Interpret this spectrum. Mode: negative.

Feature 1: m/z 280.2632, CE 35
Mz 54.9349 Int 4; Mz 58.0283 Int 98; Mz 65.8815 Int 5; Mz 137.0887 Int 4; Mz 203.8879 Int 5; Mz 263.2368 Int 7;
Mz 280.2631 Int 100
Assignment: Composition C18H34NO-; not identified further. It comes off at 2.7 min.

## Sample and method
Organism: Mus musculus
MS platform: Thermo Q Exactive Orbitrap
Sample: time: embryonic day 15; treatment: 13C-glucose infusion of dam for 3 hours; material: fetal brain; genotype: Akita diabetic dam; health: diabetic pregnancy (hyperglycemic); chromatography: HILIC; SeQuant ZIC-HILIC (150 x 2.1mm,5um)
Title: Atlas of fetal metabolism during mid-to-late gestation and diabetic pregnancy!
